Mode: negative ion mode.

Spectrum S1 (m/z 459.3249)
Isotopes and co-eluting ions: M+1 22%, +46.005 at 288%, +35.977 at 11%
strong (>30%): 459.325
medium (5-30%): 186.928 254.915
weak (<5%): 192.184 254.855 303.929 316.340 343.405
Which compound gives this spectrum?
Ion formula probably C32H43O2-. This ion alone may not settle the call. Observed at 3.8 min. Energy setting: 35.

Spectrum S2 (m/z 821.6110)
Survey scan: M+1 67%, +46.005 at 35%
strong (>30%): 821.610 [C48H85O10- precursor]
medium (5-30%): 125.096 [C8H13O-] 167.106 [C10H15O2-] 185.117 [C10H17O3-] 255.232 [C16H31O2-] 281.247 [C18H33O2-] 297.242 [C18H33O3-] 541.373 [C30H53O8-] 761.549 [C45H77O9- (loss of C3H8O)]
weak (<5%): 96.034 98.090 99.028 105.045 106.135 106.139 123.891 143.941 144.030 187.096 [C9H15O4-] 188.058 476.465 557.366 [C30H53O9-]
Identity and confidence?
Likely formula C48H86O10 ([M-H]-, ion C48H85O10-). A better scan would help confirm this. Observed at 3.9 min. Energy setting: 35.

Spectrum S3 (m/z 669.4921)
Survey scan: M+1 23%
strong (>30%): 255.232 [C16H31O2-] 293.210 [C18H29O3-]
medium (5-30%): 264.082 471.244 486.431 531.154 605.474 [C37H65O6- (loss of CH2O2 + H2O)]
Which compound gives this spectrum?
Ion formula probably C38H69O9-. Observed at 3.9 min. Energy setting: 35.

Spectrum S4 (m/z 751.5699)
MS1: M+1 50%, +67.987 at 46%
strong (>30%): 125.096 [C8H13O-] 297.242 [C18H33O3-] 751.569 [C44H79O9- precursor]
medium (5-30%): 97.065 [C6H9O-] 108.006 116.146 132.041 142.031 144.812 146.971 163.196 172.965 187.096 [C9H15O4-] 227.200 [C14H27O2-] 404.704 410.666 471.332 [C26H47O7-] 541.371 [C30H53O8-] 605.320 664.600
Best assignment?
Likely formula C44H80O9 ([M-H]-, ion C44H79O9-). A better scan would help confirm this. Observed at 3.8 min. Energy setting: 35.

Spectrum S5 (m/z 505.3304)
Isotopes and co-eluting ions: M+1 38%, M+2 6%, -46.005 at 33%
strong (>30%): 459.325 [C32H43O2- (loss of CH2O2)]
What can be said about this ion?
Ion formula probably C33H45O4-. A better scan would help confirm this. Observed at 3.8 min. Energy setting: 35.

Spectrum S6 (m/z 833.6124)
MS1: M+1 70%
strong (>30%): 833.612 [C49H85O10- precursor]
medium (5-30%): 155.107 [C9H15O2-] 158.809 225.112 [C12H17O4-] 255.232 [C16H31O2-] 281.248 [C18H33O2-] 295.227 [C18H31O3-] 360.983 555.388 [C31H55O8-]
weak (<5%): 150.168 155.918
Identity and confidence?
Ion formula probably C49H85O10-. Observed at 3.8 min. Energy setting: 35.

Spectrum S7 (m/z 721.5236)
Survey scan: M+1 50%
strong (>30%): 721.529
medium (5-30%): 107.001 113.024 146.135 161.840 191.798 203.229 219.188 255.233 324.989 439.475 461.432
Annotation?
Ion formula probably C42H73O9-. A better scan would help confirm this. Observed at 3.8 min. Energy setting: 35.

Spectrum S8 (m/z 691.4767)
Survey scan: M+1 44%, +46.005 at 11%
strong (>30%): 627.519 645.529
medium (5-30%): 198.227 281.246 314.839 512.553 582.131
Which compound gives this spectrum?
Ion formula probably C38H68NaO9-. This ion alone may not settle the call. Much of the strong signal is not assigned to this ion. Observed at 3.9 min. Energy setting: 35.

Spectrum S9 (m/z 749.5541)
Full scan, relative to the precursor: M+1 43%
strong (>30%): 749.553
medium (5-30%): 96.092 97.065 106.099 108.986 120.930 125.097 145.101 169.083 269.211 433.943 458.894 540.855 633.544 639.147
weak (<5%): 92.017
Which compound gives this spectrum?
Ion formula probably C44H77O9-. This ion alone may not settle the call. Observed at 3.8 min. Energy setting: 35.

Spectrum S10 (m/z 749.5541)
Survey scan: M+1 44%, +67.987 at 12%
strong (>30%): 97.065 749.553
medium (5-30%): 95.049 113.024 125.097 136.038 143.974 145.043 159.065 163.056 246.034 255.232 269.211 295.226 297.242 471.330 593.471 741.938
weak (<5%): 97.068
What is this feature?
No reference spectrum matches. Formula candidates: C39H77N2O11- (82% of fragment height). Observed at 3.9 min. Energy setting: 35.

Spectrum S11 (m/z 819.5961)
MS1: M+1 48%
strong (>30%): 819.595 [C48H83O10- precursor]
medium (5-30%): 125.096 [C8H13O-] 187.097 [C9H15O4-] 243.165 255.231 [C16H31O2-] 256.235 261.133 [C12H21O6-] 278.220 281.247 [C18H33O2-] 293.211 [C18H29O3-] 295.226 [C18H31O3-] 311.220 [C18H31O4-] 341.159 [C17H25O7-] 418.956 483.134 525.377 [C30H53O7-] 555.354 [C30H51O9-] 559.682 759.534 [C45H75O9- (loss of C3H8O)] 773.553 [C46H77O9- (loss of C2H6O)] 788.887
weak (<5%): 389.463
What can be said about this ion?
Ion formula probably C48H83O10-. Observed at 3.8 min. Energy setting: 35.

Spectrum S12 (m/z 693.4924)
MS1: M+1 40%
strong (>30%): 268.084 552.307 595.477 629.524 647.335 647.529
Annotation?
Ion formula probably C38H68F3O7-. This ion alone may not settle the call. Much of the strong signal is not assigned to this ion. Observed at 3.8 min. Energy setting: 35.

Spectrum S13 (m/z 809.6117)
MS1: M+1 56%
strong (>30%): 809.610 [C47H85O10- precursor]
medium (5-30%): 100.933 153.180 155.107 [C9H15O2-] 158.974 177.999 183.861 239.846 255.232 [C16H31O2-] 275.070 [C18H11O3-] 297.242 [C18H33O3-] 504.200 529.372 [C29H53O8-] 620.312 668.515 671.273
weak (<5%): 93.071 [C7H9-] 111.006 143.999 153.187
Best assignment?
Ion formula probably C47H85O10-. A better scan would help confirm this. Observed at 3.8 min. Energy setting: 35.

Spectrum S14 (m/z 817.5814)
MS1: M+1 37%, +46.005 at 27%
strong (>30%): 125.096 [C8H13O-] 281.247 [C18H33O2-] 642.349 717.494 [C42H69O9- (loss of C6H12O)] 817.580 [C48H81O10- precursor]
medium (5-30%): 98.105 103.920 106.872 110.037 129.027 134.002 187.097 [C9H15O4-] 255.231 [C16H31O2-] 257.033 344.834
Identity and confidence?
Ion formula probably C48H81O10-. Observed at 3.8 min. Energy setting: 35.

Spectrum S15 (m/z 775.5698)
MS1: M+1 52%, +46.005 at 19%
strong (>30%): 125.096 [C8H13O-] 253.216 [C16H29O2-] 775.568 [C46H79O9- precursor]
medium (5-30%): 99.111 123.938 125.101 163.952 165.802 187.097 [C9H15O4-] 243.123 [C12H19O5-] 281.249 [C18H33O2-] 293.037 295.226 [C18H31O3-] 300.320 324.885 489.813 497.347 [C28H49O7-] 606.920 646.988
Annotation?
Ion formula probably C46H79O9-. Observed at 3.9 min. Energy setting: 35.

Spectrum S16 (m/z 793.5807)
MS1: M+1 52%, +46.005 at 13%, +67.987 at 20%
strong (>30%): 125.096 [C8H13O-] 793.580 [C46H81O10- precursor]
medium (5-30%): 121.841 133.057 172.160 187.096 [C9H15O4-] 193.909 253.216 [C16H29O2-] 255.232 [C16H31O2-] 295.226 [C18H31O3-] 331.664 493.371 [C26H53O8-] 494.374 697.542 [C44H73O6- (loss of C2H8O4)] 747.545
Which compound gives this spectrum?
Ion formula probably C46H81O10-. Observed at 3.8 min. Energy setting: 35.

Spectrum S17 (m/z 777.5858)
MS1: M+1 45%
strong (>30%): 125.096 [C8H13O-] 297.242 [C18H33O3-] 777.586 [C46H81O9- precursor]
medium (5-30%): 187.097 [C9H15O4-] 253.216 [C16H29O2-] 261.133 [C12H21O6-] 279.231 [C18H31O2-] 497.345 [C28H49O7-] 541.373 [C30H53O8-]
weak (<5%): 94.864 123.952 137.090 149.807 155.995 159.883 188.150 352.253 429.059 484.020 708.083
What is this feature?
Ion formula probably C46H81O9-. Observed at 3.9 min. Energy setting: 35.

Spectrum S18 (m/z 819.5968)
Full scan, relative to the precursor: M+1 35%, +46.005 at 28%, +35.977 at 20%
strong (>30%): 819.595 [C48H83O10- precursor]
medium (5-30%): 99.851 102.969 103.847 120.091 125.096 [C8H13O-] 126.868 139.974 255.231 [C16H31O2-] 281.247 [C18H33O2-] 367.877 367.904 521.106 525.379 [C30H53O7-] 539.064 541.370 [C30H53O8-] 759.534 [C45H75O9- (loss of C3H8O)] 773.555 [C46H77O9- (loss of C2H6O)]
Identity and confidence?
Ion formula probably C48H83O10-. Observed at 3.9 min. Energy setting: 35.

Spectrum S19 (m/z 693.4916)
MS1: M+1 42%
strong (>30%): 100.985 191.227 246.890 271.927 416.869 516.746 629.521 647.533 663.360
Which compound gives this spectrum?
Ion formula probably C38H68F3O7-. This ion alone may not settle the call. Much of the strong signal is not assigned to this ion. Observed at 3.9 min. Energy setting: 35.

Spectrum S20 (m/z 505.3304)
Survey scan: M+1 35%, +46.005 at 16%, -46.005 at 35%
strong (>30%): 459.325 [C32H43O2- (loss of CH2O2)]
medium (5-30%): 164.926
weak (<5%): 415.927
Best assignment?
Ion formula probably C33H45O4-. A better scan would help confirm this. Observed at 3.9 min. Energy setting: 35.

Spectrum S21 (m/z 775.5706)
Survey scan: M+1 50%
strong (>30%): 125.096 [C8H13O-] 253.216 [C16H29O2-] 775.570 [C46H79O9- precursor]
medium (5-30%): 105.922 106.929 123.830 146.030 187.097 [C9H15O4-] 188.892 197.005 261.133 [C12H21O6-] 277.215 [C18H29O2-] 295.226 [C18H31O3-] 334.919 497.347 [C28H49O7-] 759.530
weak (<5%): 86.057 110.012
Annotation?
Ion formula probably C46H79O9-. Observed at 3.8 min. Energy setting: 35.

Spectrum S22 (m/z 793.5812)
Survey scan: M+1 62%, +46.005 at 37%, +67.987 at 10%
strong (>30%): 125.096 [C8H13O-] 494.373 793.579 [C46H81O10- precursor]
medium (5-30%): 111.842 147.056 151.012 162.197 187.097 [C9H15O4-] 187.817 197.137 253.215 [C16H29O2-] 255.231 [C16H31O2-] 261.132 [C12H21O6-] 295.226 [C18H31O3-] 480.339 493.368 [C26H53O8-] 539.355 [C30H51O8-] 591.551 [C42H71O-]
Which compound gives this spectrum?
Ion formula probably C46H81O10-. Observed at 3.9 min. Energy setting: 35.

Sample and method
Organism or sample type: Homo sapiens
MS platform: Obitrap ID-X Tribrid
Decomposition stage: Fresh
Time: 2-10 days (fresh, pre-placement)
Clinical group: deceased body donor
Material: tibial bone
Method: HILIC, negative ESI, metabolomics
Data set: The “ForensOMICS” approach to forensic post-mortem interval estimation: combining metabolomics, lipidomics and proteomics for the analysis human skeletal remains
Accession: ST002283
